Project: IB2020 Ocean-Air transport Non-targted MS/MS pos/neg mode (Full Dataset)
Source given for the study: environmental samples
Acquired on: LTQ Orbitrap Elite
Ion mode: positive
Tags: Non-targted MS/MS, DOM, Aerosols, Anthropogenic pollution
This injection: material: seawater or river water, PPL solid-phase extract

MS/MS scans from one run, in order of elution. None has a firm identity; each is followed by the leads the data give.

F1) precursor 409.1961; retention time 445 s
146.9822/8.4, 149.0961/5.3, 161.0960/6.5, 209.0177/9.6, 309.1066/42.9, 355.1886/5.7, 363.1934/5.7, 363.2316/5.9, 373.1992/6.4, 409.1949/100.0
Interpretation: Unknown.

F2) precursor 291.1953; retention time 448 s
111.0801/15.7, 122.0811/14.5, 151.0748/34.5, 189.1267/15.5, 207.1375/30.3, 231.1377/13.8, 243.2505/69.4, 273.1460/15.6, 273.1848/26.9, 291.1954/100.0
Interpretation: Ion C18H27O3+, likely [M+H]+ of C18H26O3; structure open.

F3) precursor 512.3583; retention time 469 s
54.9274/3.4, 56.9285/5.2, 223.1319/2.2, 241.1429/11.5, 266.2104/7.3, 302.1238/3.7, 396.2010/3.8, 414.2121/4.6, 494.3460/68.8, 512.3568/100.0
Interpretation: Ion C28H50NO7+, likely [M+H]+ of C28H49NO7; structure open.
Peak formulas, by exact mass: 512.3568 C28H50NO7+ (precursor); 494.3460 C28H48NO6+ (H2O lost); 266.2104 C16H28NO2+; 241.1429 C13H21O4+

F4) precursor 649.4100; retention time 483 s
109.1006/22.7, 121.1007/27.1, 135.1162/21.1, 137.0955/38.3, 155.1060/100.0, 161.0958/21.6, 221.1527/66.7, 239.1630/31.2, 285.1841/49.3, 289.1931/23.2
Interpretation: Formula candidates: C40H57O7+, score 0.81. If right, neutral C40H56O7, [M+H]+. Under C40H57O7+: assigned ions: 289.1931 C22H25+, 285.1841 C19H25O2+, 239.1630 C14H23O3+, 221.1527 C14H21O2+, 161.0958 C11H13O+, 155.1060 C9H15O2+, 137.0955 C9H13O+, 135.1162 C10H15+, 121.1007 C9H13+, 109.1006 C8H13+.

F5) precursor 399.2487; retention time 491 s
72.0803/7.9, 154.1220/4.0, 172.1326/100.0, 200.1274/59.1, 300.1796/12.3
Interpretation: Best ion formula, uncertain: C20H35N2O6+.
Peak formulas, by exact mass: 300.1796 C15H26NO5+ (C5H9NO lost); 200.1274 C10H18NO3+ (C10H17NO3 lost); 172.1326 C9H18NO2+; 154.1220 C9H16NO+; 72.0803 C4H10N+

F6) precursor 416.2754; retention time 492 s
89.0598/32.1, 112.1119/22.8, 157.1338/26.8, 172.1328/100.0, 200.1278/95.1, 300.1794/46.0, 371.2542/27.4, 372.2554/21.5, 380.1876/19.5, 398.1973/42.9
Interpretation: Best ion formula, uncertain: C20H38N3O6+.
Peak formulas, by exact mass: 300.1794 C15H26NO5+ (C5H12N2O lost); 200.1278 C10H18NO3+; 172.1328 C9H18NO2+; 157.1338 C8H17N2O+; 112.1119 C7H14N+; 89.0598 C4H9O2+

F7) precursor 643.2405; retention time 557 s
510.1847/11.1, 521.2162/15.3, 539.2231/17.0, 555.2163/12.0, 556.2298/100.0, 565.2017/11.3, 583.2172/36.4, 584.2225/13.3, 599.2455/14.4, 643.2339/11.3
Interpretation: Best ion formula, uncertain: C34H35N4O9+.
Peak formulas, by exact mass: 643.2339 C34H35N4O9+ (precursor); 583.2172 C32H31N4O7+ (C2H4O2 lost); 565.2017 C29H31N3O9+•; 556.2298 C33H34NO7+ (CHN3O2 lost); 510.1847 C26H28N3O8+ (C8H7NO lost)

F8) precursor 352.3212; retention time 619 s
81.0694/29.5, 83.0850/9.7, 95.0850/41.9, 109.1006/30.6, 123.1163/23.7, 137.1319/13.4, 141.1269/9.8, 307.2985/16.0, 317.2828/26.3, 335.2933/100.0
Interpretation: A weak lead: FA 22:3, C22H38O2, [M+NH4]+.
Peak formulas, by exact mass: 335.2933 C22H39O2+ (NH3 lost); 317.2828 C22H37O+ (H2O + NH3 lost); 307.2985 C21H39O+ (CH3NO lost); 141.1269 C9H17O+; 137.1319 C10H17+; 123.1163 C9H15+; 109.1006 C8H13+; 95.0850 C7H11+; 83.0850 C6H11+; 81.0694 C6H9+

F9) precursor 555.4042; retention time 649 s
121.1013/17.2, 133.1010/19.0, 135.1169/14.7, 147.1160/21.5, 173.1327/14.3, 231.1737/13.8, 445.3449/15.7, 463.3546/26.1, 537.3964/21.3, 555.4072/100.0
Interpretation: Fragments with one fitting formula: 147.1160 C11H15+, 133.1010 C10H13+.

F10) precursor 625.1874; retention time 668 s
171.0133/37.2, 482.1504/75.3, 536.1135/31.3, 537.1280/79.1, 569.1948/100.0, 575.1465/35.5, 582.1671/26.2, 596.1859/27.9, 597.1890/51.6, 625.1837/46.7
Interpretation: Neutral losses: CO to 597.1890.

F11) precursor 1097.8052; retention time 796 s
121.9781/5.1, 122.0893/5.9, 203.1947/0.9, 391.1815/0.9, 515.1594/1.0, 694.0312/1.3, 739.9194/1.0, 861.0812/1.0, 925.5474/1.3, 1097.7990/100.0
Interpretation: No confident match or formula.
